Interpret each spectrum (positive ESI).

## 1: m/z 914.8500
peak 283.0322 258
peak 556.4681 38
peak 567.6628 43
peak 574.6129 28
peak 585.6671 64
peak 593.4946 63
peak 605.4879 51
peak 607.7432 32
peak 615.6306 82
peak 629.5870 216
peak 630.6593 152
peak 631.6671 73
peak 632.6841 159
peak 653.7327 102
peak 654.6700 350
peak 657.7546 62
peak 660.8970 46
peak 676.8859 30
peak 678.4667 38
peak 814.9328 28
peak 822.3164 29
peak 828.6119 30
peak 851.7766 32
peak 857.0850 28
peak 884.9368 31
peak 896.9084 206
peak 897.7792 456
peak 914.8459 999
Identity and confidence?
Best ion formula, uncertain: C59H112NO5+. This ion alone may not settle the call. Retention 72.0 min.

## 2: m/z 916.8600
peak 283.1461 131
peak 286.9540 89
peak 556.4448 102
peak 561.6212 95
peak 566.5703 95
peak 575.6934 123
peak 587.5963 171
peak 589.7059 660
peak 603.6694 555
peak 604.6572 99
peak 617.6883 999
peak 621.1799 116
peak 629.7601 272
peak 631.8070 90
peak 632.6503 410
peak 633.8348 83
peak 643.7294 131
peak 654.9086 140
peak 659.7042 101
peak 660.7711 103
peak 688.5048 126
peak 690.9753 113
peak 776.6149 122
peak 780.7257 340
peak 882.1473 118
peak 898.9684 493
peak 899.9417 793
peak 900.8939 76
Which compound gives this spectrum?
Best ion formula, uncertain: C59H114NO5+. This scan alone may not settle the call. Retention 72.1 min.

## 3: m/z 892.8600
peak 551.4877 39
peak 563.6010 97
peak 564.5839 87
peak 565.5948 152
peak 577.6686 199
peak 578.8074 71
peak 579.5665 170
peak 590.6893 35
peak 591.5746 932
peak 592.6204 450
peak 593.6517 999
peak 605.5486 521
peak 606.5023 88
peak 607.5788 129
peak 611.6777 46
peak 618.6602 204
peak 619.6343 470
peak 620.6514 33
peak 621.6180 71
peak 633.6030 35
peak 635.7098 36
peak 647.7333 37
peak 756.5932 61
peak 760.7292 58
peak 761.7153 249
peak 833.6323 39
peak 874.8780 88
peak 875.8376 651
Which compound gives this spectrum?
Best ion formula, uncertain: C57H114NO5+. This scan alone may not settle the call. Retention 72.2 min.

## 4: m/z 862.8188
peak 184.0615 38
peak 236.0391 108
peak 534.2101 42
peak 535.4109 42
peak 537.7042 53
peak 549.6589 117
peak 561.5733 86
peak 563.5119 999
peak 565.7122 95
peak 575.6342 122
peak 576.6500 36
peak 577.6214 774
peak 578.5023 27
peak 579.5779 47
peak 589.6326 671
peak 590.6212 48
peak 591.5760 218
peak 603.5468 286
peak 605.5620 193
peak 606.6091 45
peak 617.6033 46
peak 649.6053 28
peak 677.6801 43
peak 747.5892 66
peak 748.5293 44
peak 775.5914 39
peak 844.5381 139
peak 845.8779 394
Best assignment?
Best ion formula, uncertain: C55H108NO5+. This scan alone may not settle the call. Much of the strong signal is not assigned to this ion. Retention 72.2 min.

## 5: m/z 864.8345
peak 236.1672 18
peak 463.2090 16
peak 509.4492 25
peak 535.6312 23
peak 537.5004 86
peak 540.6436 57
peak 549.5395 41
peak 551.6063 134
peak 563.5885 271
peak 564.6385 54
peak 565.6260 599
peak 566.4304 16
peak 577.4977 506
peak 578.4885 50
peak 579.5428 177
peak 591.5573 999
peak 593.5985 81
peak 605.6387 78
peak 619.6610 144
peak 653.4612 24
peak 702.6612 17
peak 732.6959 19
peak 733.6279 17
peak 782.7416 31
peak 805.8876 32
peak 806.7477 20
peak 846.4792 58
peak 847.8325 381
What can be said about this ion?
Best ion formula, uncertain: C55H110NO5+. Retention 72.2 min.
Peak formulas, by exact mass: 565.6260 C39H81O+

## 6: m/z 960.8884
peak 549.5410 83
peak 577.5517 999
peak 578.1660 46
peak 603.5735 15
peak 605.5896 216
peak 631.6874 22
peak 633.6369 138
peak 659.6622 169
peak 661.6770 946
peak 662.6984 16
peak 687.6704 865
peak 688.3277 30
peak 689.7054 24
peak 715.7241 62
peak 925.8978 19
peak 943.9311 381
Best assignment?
The ion is C61H118NO6+. This scan alone may not settle the call. Retention 72.3 min.

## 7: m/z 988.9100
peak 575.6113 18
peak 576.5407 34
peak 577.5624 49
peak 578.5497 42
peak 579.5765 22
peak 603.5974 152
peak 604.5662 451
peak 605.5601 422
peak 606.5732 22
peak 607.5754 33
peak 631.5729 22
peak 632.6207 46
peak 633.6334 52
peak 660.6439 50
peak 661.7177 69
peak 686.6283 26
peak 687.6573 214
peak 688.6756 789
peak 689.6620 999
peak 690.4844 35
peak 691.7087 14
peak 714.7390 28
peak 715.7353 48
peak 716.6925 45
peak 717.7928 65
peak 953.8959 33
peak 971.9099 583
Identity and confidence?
The ion is C63H120NO6+. The selected precursor is its M+2 isotope peak. Retention 72.3 min.

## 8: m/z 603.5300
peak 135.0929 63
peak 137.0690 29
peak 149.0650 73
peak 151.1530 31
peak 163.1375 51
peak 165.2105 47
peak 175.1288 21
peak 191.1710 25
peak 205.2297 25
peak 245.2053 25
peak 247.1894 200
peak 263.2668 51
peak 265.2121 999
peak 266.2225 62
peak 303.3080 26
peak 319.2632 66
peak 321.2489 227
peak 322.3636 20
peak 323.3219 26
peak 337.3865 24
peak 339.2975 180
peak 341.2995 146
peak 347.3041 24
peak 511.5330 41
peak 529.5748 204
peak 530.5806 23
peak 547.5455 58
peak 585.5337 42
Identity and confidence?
Best ion formula, uncertain: C39H71O4+. This scan alone may not settle the call. Much of the strong signal is not assigned to this ion. Retention 72.4 min.

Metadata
Organism: Homo sapiens
MS platform: LTQ Orbitrap Velos
Preparation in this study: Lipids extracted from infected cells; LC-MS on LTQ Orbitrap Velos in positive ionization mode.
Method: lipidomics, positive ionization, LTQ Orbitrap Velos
Strain: 2B4
Time: 36 h post-infection
Treatment: icSARS-CoV infection
Material: cells
Dose: MOI 5
Dataset: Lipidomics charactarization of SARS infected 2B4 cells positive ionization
Tags: proteomics
Repository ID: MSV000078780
